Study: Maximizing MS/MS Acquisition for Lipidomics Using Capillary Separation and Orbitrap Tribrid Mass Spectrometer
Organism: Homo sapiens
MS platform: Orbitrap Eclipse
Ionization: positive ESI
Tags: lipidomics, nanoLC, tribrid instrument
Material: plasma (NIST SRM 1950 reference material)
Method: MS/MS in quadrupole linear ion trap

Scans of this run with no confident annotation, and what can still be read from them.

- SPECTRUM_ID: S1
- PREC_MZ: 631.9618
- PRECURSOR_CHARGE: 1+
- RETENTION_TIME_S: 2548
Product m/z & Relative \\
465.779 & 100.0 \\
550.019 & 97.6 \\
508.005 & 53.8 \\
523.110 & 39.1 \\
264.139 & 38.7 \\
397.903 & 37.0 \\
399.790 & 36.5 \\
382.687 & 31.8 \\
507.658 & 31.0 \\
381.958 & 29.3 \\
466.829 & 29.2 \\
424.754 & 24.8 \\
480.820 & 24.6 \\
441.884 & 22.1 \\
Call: Reads as inorganic or metal-containing ion.

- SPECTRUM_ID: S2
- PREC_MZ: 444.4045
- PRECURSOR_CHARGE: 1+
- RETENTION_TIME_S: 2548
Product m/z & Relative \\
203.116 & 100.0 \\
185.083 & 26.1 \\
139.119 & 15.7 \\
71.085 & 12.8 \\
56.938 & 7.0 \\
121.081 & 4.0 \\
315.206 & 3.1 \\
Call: The ion is C26H54NO4+. This scan alone may not settle the call.

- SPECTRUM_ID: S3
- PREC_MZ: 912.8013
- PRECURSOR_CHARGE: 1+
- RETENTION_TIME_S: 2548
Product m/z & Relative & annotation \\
591.584 & 100.0 & C43H75+ \\
625.528 & 18.9 &  \\
613.480 & 16.1 & C39H65O5+ \\
95.090 & 15.3 &  \\
287.180 & 14.4 &  \\
203.165 & 13.5 &  \\
339.247 & 11.8 &  \\
135.012 & 9.8 &  \\
81.044 & 9.6 &  \\
97.029 & 9.0 & C5H5O2+ \\
133.113 & 8.8 &  \\
615.504 & 8.7 &  \\
611.348 & 8.2 &  \\
119.132 & 8.1 &  \\
Call: Ion formula probably C58H106NO6+.

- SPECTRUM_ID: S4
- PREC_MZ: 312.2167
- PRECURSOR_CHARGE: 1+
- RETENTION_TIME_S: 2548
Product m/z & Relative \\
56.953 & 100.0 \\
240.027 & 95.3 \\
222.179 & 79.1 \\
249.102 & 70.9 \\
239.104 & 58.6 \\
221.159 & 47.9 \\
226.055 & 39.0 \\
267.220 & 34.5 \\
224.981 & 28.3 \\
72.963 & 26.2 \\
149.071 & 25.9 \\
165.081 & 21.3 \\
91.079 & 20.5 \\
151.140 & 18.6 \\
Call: Ion formula probably C17H30NO4+. Some main peaks are unassigned, so the spectrum may be mixed.

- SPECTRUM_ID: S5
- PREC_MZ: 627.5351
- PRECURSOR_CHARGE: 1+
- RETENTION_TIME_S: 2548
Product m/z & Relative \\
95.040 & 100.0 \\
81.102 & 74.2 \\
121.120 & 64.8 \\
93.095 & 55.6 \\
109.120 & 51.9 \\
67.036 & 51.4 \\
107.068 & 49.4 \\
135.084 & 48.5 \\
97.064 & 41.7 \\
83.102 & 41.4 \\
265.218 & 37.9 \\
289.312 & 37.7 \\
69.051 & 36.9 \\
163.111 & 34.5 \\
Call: Ion formula probably C41H71O4+.

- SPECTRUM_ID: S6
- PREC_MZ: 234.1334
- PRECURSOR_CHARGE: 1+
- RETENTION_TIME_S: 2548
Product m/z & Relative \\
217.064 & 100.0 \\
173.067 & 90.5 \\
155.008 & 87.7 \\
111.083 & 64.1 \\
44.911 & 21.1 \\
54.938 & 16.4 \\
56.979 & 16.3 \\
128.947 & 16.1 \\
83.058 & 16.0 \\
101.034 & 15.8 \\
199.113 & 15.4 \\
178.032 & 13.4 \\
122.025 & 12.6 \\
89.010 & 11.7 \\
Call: Ion formula probably C10H20NO5+. Some main peaks are unassigned, so the spectrum may be mixed.

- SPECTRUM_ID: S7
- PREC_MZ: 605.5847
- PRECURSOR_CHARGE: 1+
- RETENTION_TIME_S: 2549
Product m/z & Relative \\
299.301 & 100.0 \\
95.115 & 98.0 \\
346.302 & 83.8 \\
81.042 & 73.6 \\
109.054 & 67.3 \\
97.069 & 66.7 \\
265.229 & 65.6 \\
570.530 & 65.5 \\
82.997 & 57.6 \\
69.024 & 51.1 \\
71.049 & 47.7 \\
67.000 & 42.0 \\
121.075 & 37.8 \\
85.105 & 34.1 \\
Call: No annotation.

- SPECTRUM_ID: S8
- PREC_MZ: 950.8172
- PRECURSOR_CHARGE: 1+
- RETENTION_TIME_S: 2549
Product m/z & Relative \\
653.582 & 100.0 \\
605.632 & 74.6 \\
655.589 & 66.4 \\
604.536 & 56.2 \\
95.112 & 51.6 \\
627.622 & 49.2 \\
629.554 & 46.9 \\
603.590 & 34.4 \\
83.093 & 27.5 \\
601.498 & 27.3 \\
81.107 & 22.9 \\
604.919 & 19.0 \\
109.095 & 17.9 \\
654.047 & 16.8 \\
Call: The ion is C61H108NO6+.
